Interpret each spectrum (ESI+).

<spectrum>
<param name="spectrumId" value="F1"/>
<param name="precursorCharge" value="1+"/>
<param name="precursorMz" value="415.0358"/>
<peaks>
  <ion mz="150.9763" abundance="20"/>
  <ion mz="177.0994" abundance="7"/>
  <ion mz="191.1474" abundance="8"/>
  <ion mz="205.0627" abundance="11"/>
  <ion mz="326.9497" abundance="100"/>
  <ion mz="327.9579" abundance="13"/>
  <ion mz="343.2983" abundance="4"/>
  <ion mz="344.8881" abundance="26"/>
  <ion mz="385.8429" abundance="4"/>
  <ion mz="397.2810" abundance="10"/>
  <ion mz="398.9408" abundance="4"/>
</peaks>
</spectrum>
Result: Reads as inorganic or metal-containing ion. This scan alone may not settle the call. (p = 0.78). It comes off at 1110 s.

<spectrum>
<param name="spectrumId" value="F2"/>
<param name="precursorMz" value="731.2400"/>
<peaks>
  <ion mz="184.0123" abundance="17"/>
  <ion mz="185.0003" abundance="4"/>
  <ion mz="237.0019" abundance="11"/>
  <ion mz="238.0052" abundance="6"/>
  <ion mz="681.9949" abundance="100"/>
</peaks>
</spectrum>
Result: Ion formula probably C36H45BrN4NaO6+. Some main peaks are unassigned, so the spectrum may be mixed. It comes off at 1111 s.

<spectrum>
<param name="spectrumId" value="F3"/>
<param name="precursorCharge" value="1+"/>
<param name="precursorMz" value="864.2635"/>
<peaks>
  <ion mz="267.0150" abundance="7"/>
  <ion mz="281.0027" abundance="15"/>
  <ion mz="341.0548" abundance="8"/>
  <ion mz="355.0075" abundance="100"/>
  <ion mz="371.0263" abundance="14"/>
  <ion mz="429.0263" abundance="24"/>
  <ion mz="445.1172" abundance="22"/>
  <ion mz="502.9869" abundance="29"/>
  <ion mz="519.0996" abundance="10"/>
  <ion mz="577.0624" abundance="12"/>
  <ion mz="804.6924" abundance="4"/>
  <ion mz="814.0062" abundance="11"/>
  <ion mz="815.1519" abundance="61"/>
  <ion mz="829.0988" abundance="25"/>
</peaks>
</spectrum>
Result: Reads as siloxane background ion. This scan alone may not settle the call. (p = 0.93). It comes off at 1127 s.

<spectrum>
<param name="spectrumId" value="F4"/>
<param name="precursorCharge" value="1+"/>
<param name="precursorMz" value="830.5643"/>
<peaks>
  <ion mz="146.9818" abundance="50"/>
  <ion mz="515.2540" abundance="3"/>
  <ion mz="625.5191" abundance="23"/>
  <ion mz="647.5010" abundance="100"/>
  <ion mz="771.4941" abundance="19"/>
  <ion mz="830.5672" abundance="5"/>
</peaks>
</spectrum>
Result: Likely formula C46H82NO8P ([M+Na]+, ion C46H82NNaO8P+). (p = 0.78). It comes off at 1127 s.
Peaks:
- 830.5672 = C46H82NNaO8P+ precursor
- 771.4941 = C43H73NaO8P+ (C3H9N lost)
- 625.5191 = C41H69O4+
- 146.9818 = C2H5NaO4P+

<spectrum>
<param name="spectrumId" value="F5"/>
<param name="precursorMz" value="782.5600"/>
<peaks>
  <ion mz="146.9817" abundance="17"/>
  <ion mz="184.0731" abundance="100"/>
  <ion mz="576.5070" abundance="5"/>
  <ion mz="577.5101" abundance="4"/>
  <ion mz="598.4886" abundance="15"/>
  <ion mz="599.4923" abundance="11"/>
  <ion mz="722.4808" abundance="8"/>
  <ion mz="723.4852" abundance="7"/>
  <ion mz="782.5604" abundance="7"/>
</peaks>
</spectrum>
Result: Ion formula probably C42H82NNaO8P+. (p = 0.64). It comes off at 1142 s.
Peaks:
- 782.5604 = C42H82NNaO8P+ precursor
- 146.9817 = C2H5NaO4P+

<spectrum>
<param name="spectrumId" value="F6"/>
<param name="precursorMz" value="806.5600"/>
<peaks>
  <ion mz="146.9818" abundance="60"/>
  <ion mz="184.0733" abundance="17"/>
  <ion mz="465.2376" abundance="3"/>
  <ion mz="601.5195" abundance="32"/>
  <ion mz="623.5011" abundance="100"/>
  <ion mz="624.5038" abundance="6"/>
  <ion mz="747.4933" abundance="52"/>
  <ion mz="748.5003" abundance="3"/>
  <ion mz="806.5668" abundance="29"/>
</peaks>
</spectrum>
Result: Ion formula probably C44H82NNaO8P+. (p = 0.74). It comes off at 1145 s.
Peaks:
- 806.5668 = C44H82NNaO8P+ precursor
- 747.4933 = C41H73NaO8P+ (C3H9N lost)
- 601.5195 = C39H69O4+
- 146.9818 = C2H5NaO4P+

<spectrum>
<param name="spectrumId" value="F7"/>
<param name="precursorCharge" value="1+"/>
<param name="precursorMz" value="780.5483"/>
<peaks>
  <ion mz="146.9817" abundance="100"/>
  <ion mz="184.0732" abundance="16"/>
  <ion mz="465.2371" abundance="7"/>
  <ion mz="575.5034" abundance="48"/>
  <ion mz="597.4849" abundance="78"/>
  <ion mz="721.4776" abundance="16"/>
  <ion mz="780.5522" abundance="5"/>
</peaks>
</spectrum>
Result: Likely formula C42H80NO8P ([M+Na]+, ion C42H80NNaO8P+). (p = 0.83). It comes off at 1147 s.
Peaks:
- 780.5522 = C42H80NNaO8P+ precursor
- 721.4776 = C39H71NaO8P+ (C3H9N lost)
- 575.5034 = C37H67O4+
- 465.2371 = C23H39NaO6P+
- 146.9817 = C2H5NaO4P+

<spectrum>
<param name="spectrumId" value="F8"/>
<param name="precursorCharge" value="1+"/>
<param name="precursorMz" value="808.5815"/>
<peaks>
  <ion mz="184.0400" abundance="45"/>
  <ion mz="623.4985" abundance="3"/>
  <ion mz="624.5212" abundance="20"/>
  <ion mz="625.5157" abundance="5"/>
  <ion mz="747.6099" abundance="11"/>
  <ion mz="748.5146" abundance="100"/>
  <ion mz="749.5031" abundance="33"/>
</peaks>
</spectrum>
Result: The ion is C46H83NO8P+. This scan alone may not settle the call. It comes off at 1149 s.

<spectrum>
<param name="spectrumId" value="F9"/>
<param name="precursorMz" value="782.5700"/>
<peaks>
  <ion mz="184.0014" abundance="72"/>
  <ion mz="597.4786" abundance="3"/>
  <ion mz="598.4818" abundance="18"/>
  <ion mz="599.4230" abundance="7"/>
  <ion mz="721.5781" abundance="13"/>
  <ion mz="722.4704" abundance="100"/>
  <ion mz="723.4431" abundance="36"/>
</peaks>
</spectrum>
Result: Ion formula probably C44H81NO8P+. This scan alone may not settle the call. Some main peaks are unassigned, so the spectrum may be mixed. It comes off at 1151 s.

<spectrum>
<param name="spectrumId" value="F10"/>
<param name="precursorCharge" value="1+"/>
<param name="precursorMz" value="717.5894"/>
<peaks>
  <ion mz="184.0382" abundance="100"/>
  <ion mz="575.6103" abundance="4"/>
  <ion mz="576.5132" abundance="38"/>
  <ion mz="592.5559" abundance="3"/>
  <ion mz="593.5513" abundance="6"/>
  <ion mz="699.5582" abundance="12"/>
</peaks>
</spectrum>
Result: Ion formula probably C40H82N2O6P+. This scan alone may not settle the call. It comes off at 1156 s.

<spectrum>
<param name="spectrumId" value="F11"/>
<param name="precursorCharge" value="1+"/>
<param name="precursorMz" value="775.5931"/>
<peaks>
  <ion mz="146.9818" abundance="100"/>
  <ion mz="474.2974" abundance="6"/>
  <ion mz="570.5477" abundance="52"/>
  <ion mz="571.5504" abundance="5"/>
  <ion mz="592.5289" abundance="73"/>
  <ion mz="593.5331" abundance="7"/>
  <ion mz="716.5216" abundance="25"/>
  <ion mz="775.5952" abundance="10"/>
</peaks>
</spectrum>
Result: Ion formula probably C42H84N2O8P+. This scan alone may not settle the call. (p = 0.79). It comes off at 1157 s.
Peaks:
- 775.5952 = C42H84N2O8P+ precursor
- 716.5216 = C39H75NO8P+ (C3H9N lost)
- 592.5289 = C37H70NO4+
- 474.2974 = C24H45NO6P+

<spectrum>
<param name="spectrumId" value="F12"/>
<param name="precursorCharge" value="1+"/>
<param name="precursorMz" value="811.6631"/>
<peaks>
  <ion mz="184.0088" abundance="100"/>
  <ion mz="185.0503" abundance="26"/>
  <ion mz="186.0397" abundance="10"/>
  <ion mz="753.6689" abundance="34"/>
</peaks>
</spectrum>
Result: Ion formula probably C47H92N2O6P+. This scan alone may not settle the call. It comes off at 1160 s.

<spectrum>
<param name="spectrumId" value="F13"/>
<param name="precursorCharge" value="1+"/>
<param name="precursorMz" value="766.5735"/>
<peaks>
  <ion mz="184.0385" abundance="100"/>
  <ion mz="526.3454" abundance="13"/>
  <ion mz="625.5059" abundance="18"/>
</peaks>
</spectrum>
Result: Ion formula probably C44H81NO7P+. This scan alone may not settle the call. (p = 0.78). It comes off at 1172 s.
Peaks:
- 184.0385 = C11H6NO2+

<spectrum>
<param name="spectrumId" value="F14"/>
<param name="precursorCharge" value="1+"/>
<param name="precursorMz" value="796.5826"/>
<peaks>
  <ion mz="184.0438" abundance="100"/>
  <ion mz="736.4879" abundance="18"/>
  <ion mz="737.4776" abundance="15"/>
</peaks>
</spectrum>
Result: Ion formula probably C45H83NO8P+. (p = 0.85). It comes off at 1176 s.

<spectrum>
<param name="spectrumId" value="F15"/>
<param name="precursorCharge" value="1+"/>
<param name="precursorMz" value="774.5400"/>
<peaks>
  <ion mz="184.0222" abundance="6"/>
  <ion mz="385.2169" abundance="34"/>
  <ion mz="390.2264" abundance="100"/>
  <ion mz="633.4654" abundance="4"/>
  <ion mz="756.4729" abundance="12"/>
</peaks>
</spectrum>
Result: The ion is C45H77NO7P+. This scan alone may not settle the call. It comes off at 1185 s.

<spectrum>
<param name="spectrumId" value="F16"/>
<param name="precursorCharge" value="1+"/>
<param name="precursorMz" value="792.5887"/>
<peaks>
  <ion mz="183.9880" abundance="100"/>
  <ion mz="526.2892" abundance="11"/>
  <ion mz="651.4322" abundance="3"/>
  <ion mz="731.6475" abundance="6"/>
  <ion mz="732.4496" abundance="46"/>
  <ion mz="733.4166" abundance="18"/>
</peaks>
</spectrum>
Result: Ion formula probably C46H83NO7P+. It comes off at 1189 s.

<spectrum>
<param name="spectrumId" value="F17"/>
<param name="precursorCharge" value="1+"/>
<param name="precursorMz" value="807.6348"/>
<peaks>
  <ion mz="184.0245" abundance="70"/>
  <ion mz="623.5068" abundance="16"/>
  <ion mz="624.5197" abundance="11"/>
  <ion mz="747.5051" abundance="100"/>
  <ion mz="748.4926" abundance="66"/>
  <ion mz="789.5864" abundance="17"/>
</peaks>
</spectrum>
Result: Ion formula probably C47H88N2O6P+. This scan alone may not settle the call. Some main peaks are unassigned, so the spectrum may be mixed. It comes off at 1194 s.

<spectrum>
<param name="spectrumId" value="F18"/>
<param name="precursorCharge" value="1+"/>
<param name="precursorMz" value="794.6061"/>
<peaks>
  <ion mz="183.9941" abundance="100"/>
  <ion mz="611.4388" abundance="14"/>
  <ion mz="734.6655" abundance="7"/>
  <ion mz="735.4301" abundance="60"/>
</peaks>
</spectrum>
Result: Ion formula probably C46H85NO7P+. This scan alone may not settle the call. (p = 0.71). It comes off at 1196 s.

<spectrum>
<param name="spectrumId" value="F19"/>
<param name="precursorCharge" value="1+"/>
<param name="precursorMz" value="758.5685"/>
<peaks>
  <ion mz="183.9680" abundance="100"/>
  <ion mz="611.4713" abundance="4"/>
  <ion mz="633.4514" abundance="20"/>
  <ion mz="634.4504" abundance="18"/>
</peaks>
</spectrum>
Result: Ion formula probably C42H81NO8P+. This scan alone may not settle the call. Some main peaks are unassigned, so the spectrum may be mixed. It comes off at 1196 s.

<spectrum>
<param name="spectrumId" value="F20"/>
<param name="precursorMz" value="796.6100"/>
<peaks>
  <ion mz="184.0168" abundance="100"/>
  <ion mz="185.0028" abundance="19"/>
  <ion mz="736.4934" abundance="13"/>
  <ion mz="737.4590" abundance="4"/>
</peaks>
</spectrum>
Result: Ion formula probably C46H85NO7P+. The selected precursor is its M+2 isotope peak. It comes off at 1199 s.

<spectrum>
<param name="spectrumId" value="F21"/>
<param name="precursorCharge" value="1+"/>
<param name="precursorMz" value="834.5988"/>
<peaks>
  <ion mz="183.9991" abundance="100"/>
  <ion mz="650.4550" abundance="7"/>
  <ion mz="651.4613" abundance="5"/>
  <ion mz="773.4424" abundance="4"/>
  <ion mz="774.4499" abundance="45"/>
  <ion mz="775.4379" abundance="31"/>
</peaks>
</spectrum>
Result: Ion formula probably C48H85NO8P+. This scan alone may not settle the call. It comes off at 1203 s.

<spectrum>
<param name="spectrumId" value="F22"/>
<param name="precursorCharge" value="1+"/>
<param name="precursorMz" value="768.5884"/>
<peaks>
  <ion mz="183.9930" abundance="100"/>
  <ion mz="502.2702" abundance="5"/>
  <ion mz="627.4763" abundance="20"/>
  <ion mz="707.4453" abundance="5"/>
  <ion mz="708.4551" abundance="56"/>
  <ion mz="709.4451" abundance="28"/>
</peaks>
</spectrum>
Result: Ion formula probably C44H83NO7P+. This scan alone may not settle the call. It comes off at 1209 s.

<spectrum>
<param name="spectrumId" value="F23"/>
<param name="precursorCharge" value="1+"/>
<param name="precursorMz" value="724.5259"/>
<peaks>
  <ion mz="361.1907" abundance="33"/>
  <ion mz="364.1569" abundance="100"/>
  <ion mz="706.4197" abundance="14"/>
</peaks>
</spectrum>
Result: Tentatively the lipid PE 36:3 (C41H76NO8P, [M+H-H2O]+). (p = 0.64). It comes off at 1211 s.

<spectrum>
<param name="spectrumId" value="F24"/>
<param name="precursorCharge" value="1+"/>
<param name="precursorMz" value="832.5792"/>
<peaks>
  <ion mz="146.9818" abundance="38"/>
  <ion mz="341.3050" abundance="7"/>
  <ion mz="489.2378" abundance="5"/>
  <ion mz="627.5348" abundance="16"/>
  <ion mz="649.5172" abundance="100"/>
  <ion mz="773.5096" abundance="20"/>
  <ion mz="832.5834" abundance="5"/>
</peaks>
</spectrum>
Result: Tentatively the lipid PC 38:4 (C46H84NO8P, [M+Na]+). (p = 0.50). It comes off at 1234 s.
Peaks:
- 832.5834 = C46H84NNaO8P+ precursor
- 773.5096 = C43H75NaO8P+ (C3H9N lost)
- 627.5348 = C41H71O4+
- 489.2378 = C25H39NaO6P+
- 341.3050 = C21H41O3+
- 146.9818 = C2H5NaO4P+

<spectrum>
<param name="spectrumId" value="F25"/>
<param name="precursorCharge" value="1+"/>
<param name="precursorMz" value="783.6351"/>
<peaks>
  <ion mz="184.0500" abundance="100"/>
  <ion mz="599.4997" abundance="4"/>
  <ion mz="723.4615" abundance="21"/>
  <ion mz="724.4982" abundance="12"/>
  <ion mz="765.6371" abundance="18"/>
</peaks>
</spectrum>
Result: Likely the lipid SM 40:3;O2 (C45H87N2O6P, [M+H]+). This scan alone may not settle the call. (p = 0.80). It comes off at 1239 s.

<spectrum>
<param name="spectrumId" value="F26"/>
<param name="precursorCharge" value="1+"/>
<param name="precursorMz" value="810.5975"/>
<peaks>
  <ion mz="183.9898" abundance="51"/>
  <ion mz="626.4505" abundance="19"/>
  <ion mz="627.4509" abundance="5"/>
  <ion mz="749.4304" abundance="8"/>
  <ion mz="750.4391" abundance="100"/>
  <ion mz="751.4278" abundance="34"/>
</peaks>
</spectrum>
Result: The ion is C46H85NO8P+. This scan alone may not settle the call. Some main peaks are unassigned, so the spectrum may be mixed. It comes off at 1248 s.

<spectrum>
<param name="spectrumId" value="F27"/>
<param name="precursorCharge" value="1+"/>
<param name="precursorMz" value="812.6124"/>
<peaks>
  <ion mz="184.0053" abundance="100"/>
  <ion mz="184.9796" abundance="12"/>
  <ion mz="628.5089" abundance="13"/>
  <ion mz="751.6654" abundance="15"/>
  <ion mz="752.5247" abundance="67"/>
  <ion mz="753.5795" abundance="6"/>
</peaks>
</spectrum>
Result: Ion formula probably C46H87NO8P+. This scan alone may not settle the call. Some main peaks are unassigned, so the spectrum may be mixed. It comes off at 1251 s.

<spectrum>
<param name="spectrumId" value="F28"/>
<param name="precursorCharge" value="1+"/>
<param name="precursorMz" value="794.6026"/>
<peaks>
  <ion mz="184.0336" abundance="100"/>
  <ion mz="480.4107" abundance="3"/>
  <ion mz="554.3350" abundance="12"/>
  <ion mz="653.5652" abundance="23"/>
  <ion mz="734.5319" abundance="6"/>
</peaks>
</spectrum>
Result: Ion formula probably C46H85NO7P+. Another ion of the same compound would help confirm this. Some main peaks are unassigned, so the spectrum may be mixed. It comes off at 1256 s.

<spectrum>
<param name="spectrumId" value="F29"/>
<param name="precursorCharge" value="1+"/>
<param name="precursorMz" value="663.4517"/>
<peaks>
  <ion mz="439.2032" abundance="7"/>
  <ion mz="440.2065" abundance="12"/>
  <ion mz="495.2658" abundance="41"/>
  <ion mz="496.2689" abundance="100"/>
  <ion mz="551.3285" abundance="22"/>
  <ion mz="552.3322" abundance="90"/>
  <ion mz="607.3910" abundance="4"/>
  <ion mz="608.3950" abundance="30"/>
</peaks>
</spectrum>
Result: Likely Tris(2,4-di-tert-butylphenyl)phosphate, CC(C)(C)c1ccc(OP(=O)(Oc2ccc(C(C)(C)C)cc2C(C)(C)C)Oc2ccc(C(C)(C)C)cc2C(C)(C)C)c(C(C)(C)C)c1 (C42H63O4P, [M+H]+). It comes off at 1256 s.

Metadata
Organism or sample type: Homo sapiens
Instrument: LTQ Velos ETD
Study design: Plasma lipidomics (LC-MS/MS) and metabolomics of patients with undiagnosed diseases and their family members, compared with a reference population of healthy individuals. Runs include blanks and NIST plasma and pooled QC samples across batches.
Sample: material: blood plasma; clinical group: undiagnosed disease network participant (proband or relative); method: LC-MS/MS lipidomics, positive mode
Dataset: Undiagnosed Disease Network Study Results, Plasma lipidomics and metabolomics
